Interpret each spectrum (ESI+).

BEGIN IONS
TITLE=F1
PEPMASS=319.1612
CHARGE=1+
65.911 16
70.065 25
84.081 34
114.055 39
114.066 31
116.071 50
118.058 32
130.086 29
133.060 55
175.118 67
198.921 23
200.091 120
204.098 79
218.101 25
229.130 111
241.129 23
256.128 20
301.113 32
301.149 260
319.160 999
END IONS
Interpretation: Tentative composition C12H23N4O6+. A better scan would help confirm this. Confidence 0.71. RT = 1.8 min.
Annotated peaks: 70.065 C4H8N+ | 84.081 C5H10N+ | 114.055 C5H8NO2+ | 114.066 C4H8N3O+ | 116.071 C5H10NO2+ | 130.086 C6H12NO2+ | 133.060 C4H9N2O3+ | 175.118 C6H15N4O2+ | 200.091 C9H14NO4+ | 204.098 C7H14N3O4+ | 218.101 C9H16NO5+ | 241.129 C10H17N4O3+ loss of C2H6O3 | 256.128 C11H18N3O4+ loss of CH5NO2 | 319.160 precursor

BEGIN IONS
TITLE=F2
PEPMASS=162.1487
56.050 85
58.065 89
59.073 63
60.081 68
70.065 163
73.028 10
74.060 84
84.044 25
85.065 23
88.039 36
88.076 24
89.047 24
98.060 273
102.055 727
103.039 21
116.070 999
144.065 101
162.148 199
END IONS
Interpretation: Fragments with one fitting formula: 74.060 C3H8NO+, 60.081 C3H10N+, 58.065 C3H8N+. RT = 1.8 min

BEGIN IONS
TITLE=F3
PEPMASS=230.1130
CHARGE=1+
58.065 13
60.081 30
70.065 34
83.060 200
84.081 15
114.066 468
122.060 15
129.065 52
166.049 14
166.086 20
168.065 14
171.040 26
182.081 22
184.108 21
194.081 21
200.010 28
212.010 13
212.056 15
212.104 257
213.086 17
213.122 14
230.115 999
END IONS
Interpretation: Fragments with one fitting formula: 171.040 C6H7N2O4+, 129.065 C5H9N2O2+, 114.066 C4H8N3O+, 83.060 C4H7N2+, 70.065 C4H8N+, 60.081 C3H10N+. RT = 1.8 min

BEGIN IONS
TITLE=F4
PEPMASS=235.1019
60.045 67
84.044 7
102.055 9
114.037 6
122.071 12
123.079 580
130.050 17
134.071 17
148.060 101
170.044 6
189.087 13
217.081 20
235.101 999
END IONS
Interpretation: Fragments with one fitting formula: 148.060 C5H10NO4+, 60.045 C2H6NO+. RT = 1.8 min

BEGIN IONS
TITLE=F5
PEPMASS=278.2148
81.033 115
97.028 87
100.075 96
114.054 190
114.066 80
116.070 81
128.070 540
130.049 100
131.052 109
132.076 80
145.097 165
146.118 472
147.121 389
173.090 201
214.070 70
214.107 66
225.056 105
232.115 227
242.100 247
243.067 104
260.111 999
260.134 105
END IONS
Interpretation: Fragments with one fitting formula: 146.118 C7H16NO2+. RT = 1.9 min

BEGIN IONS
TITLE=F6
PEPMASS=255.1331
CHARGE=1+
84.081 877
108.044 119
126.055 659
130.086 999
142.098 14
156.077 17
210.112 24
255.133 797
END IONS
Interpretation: Likely formula C12H18N2O4 ([M+H]+, ion C12H19N2O4+). Confidence 0.73. RT = 1.9 min.
Possible structures (probability): NC(CCCC[n+]1cc(O)cc(CO)c1)C(=O)O as [M]+: 12% | Pyridosine, Cc1cc(=O)c(O)cn1CCCCC(N)C(=O)O as [M+H]+: 10% | Cc1c(O)c(=O)ccn1CCCCC(N)C(=O)O as [M+H]+: 4% | something else: 74%
Annotated peaks: 84.081 C5H10N+ | 108.044 C6H6NO+ | 126.055 C6H8NO2+ | 130.086 C6H12NO2+ | 255.133 precursor

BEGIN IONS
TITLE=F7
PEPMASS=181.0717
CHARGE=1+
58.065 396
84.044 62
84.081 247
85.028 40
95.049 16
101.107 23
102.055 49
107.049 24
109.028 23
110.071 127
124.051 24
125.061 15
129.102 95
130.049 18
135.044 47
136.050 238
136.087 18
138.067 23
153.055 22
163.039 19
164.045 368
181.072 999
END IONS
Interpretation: Likely formula C7H8N4O2 ([M+H]+, ion C7H9N4O2+). Confidence 0.97. RT = 1.9 min.
Annotated peaks: 84.044 C4H6NO+ loss of C3H3N3O | 85.028 C4H5O2+ loss of C3H4N4 | 110.071 C5H8N3+ loss of C2HNO2 | 124.051 C5H6N3O+ loss of C2H3NO | 136.050 C6H6N3O+ loss of CH3NO | 138.067 C6H8N3O+ loss of HNCO | 164.045 C7H6N3O2+ loss of NH3 | 181.072 precursor

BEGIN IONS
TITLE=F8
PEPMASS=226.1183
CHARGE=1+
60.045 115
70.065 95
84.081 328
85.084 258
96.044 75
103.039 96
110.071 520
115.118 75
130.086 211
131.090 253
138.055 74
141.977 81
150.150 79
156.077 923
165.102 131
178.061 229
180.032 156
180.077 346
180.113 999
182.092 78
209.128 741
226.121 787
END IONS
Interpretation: Neutral losses: CH2O2 to 180.113, C2H6O to 180.077. Fragments with one fitting formula: 165.102 C9H13N2O+, 156.077 C6H10N3O2+, 130.086 C6H12NO2+, 110.071 C5H8N3+, 103.039 C4H7O3+, 96.044 C5H6NO+, 84.081 C5H10N+, 70.065 C4H8N+, 60.045 C2H6NO+. Possible markers: 110.071 (histidine immonium), 84.081 (lysine or pipecolate immonium). RT = 1.9 min

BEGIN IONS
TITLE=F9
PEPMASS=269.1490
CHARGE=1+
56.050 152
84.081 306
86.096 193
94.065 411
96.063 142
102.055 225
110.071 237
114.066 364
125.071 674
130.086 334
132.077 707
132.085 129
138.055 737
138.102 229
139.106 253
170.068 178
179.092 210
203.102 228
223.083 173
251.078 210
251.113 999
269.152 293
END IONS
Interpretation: Fragments with one fitting formula: 138.102 C7H12N3+, 138.055 C7H8NO2+, 130.086 C6H12NO2+, 125.071 C6H9N2O+, 110.071 C5H8N3+, 102.055 C4H8NO2+, 94.065 C6H8N+, 86.096 C5H12N+, 84.081 C5H10N+, 56.050 C3H6N+. Possible markers: 110.071 (histidine immonium), 86.096 (leucine or isoleucine immonium), 84.081 (lysine or pipecolate immonium). RT = 2.0 min

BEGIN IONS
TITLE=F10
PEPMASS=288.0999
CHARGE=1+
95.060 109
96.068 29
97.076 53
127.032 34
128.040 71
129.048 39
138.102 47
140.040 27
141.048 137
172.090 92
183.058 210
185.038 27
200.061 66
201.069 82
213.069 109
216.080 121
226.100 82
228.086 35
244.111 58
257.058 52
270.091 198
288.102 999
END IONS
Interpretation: Neutral losses: CH5N to 257.058, CO2 to 244.111, C2H5NO2 to 213.069. Formula candidates: C11H18N3O4S+ 0.56. The first would be C11H17N3O4S as [M+H]+. Under C11H18N3O4S+: peaks explained: 270.091 C11H16N3O3S+, 257.058 C10H13N2O4S+, 244.111 C10H18N3O2S+, 226.100 C10H16N3OS+, 216.080 C8H14N3O2S+, 213.069 C9H13N2O2S+, 201.069 C8H13N2O2S+, 185.038 C7H9N2O2S+, 183.058 C8H11N2OS+, 172.090 C7H14N3S+, 141.048 C6H9N2S+, 138.102 C7H12N3+, 129.048 C5H9N2S+, 127.032 C5H7N2S+, 97.076 C5H9N2+, 95.060 C5H7N2+. RT = 2.0 min

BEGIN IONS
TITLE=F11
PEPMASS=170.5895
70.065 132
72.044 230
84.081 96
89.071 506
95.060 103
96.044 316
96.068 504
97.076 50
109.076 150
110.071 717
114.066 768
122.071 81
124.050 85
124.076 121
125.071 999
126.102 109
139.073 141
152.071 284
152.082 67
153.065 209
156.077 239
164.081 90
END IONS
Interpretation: No annotation. RT = 2.0 min

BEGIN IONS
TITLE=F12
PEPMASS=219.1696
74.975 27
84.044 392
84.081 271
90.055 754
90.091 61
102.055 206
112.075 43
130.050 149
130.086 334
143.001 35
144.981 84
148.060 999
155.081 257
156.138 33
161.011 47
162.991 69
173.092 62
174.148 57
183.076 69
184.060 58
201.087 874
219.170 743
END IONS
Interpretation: The ion is C10H23N2O3+. A better scan would help confirm this. RT = 2.0 min

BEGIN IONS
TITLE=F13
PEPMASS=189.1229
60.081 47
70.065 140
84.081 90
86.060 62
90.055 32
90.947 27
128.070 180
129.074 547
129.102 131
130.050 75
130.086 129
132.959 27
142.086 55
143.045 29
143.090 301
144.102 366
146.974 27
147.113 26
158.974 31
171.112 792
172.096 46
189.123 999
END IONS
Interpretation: Likely formula C8H16N2O3 ([M+H]+, ion C8H17N2O3+). Confidence 0.71. RT = 2.0 min.
Annotated peaks: 60.081 C3H10N+ | 70.065 C4H8N+ | 84.081 C5H10N+ | 86.060 C4H8NO+ | 90.055 C3H8NO2+ loss of C5H9NO | 128.070 C6H10NO2+ loss of C2H7NO | 129.102 C6H13N2O+ loss of C2H4O2 | 130.050 C5H8NO3+ loss of C3H9N | 130.086 C6H12NO2+ loss of C2H5NO | 142.086 C7H12NO2+ loss of CH5NO | 144.102 C7H14NO2+ loss of CH3NO | 171.112 C8H15N2O2+ loss of H2O | 172.096 C8H14NO3+ loss of NH3 | 189.123 precursor

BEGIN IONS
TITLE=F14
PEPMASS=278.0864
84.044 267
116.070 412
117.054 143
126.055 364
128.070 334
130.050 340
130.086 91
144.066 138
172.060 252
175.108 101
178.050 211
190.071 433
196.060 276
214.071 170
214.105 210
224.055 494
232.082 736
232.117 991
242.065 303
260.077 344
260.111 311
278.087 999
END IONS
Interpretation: The ion is C10H16NO8+. Confidence 0.99. RT = 2.0 min.
Annotated peaks: 84.044 C4H6NO+ | 116.070 C5H10NO2+ | 117.054 C5H9O3+ | 126.055 C6H8NO2+ | 128.070 C6H10NO2+ | 130.050 C5H8NO3+ | 130.086 C6H12NO2+ | 144.066 C6H10NO3+ | 172.060 C7H10NO4+ | 178.050 C9H8NO3+ | 190.071 C7H12NO5+ loss of C3H4O3 | 196.060 C9H10NO4+ loss of CH6O4 | 214.071 C9H12NO5+ loss of CH2O2 + H2O | 224.055 C10H10NO5+ loss of 3 H2O | 232.082 C9H14NO6+ loss of CH2O2 | 242.065 C10H12NO6+ loss of 2 H2O | 260.077 C10H14NO7+ loss of H2O | 278.087 precursor

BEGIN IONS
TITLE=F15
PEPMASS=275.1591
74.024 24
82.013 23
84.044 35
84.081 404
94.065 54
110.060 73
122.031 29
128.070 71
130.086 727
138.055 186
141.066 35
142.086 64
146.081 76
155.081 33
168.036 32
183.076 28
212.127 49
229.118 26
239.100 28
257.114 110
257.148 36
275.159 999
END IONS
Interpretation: Formula candidates: C12H23N2O5+ 0.82. The first would be C12H22N2O5 as [M+H]+. Under C12H23N2O5+: fragments: 257.148 C12H21N2O4+, 212.127 C11H18NO3+, 155.081 C7H11N2O2+, 146.081 C6H12NO3+, 142.086 C7H12NO2+, 141.066 C6H9N2O2+, 138.055 C7H8NO2+, 130.086 C6H12NO2+, 128.070 C6H10NO2+, 110.060 C6H8NO+, 94.065 C6H8N+, 84.081 C5H10N+, 84.044 C4H6NO+. RT = 2.0 min

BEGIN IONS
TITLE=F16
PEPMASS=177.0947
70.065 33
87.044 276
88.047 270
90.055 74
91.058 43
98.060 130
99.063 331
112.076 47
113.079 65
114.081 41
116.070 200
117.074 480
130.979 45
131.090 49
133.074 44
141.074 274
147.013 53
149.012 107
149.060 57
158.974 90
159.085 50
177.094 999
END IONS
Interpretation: The ion is C7H14NO4+. What was isolated is the M+1 isotope of that ion. RT = 2.1 min

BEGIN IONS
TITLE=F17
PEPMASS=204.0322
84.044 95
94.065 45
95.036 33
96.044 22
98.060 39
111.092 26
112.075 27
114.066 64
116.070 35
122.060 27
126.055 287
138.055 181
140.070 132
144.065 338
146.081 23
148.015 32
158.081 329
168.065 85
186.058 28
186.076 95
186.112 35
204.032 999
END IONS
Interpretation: Tentative composition C7H10NO4S+. Confidence 0.59. RT = 2.1 min.
Annotated peaks: 84.044 C4H6NO+ | 94.065 C6H8N+ | 96.044 C5H6NO+ | 98.060 C5H8NO+ | 112.075 C6H10NO+ loss of CO3S | 116.070 C5H10NO2+ loss of C2O2S | 122.060 C7H8NO+ loss of H2O3S | 126.055 C6H8NO2+ loss of CH2O2S | 138.055 C7H8NO2+ loss of H2O2S | 140.070 C7H10NO2+ loss of O2S | 144.065 C6H10NO3+ loss of COS | 204.032 precursor

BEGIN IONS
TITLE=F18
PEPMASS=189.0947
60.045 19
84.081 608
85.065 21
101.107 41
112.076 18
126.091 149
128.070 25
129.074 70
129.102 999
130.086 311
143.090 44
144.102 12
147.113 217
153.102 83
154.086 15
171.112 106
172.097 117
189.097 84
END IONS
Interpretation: Tentative composition C8H14NO4+. What was isolated is the M+1 isotope of that ion. RT = 2.1 min

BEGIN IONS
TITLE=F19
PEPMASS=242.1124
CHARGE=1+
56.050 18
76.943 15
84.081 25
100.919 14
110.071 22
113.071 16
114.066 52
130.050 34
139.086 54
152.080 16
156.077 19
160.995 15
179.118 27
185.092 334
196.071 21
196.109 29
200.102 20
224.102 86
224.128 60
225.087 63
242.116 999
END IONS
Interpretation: Neutral losses: NH3 to 225.087, H2O to 224.102. Formula candidates: C10H16N3O4+ 0.90. The first would be C10H15N3O4 as [M+H]+. Under C10H16N3O4+: main product ions: 225.087 C10H13N2O4+, 224.102 C10H14N3O3+, 200.102 C8H14N3O3+, 196.109 C9H14N3O2+, 196.071 C8H10N3O3+, 185.092 C8H13N2O3+, 156.077 C6H10N3O2+, 139.086 C7H11N2O+, 130.050 C5H8NO3+, 114.066 C4H8N3O+, 113.071 C5H9N2O+, 110.071 C5H8N3+, 84.081 C5H10N+, 56.050 C3H6N+. RT = 2.2 min

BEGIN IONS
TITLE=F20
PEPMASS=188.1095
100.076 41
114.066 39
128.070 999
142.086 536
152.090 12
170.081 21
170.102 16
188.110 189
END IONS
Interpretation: No annotation. RT = 2.3 min

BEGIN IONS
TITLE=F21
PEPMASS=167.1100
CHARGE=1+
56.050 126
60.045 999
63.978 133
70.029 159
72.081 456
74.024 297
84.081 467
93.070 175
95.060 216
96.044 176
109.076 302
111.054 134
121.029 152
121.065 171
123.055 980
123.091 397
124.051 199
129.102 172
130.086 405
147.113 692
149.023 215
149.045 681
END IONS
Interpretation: No annotation. RT = 2.3 min

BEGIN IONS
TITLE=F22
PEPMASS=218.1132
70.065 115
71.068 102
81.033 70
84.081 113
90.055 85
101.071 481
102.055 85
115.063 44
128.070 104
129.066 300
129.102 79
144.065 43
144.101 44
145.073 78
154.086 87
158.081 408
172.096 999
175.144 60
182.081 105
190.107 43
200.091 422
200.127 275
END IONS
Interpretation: Likely formula C8H15N3O4 ([M+H]+, ion C8H16N3O4+). RT = 2.3 min

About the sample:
Organism or sample type: Homo sapiens
Extract: wet
Method: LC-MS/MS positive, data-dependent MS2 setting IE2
Treatment: omnivore diet
Material: stool
Project: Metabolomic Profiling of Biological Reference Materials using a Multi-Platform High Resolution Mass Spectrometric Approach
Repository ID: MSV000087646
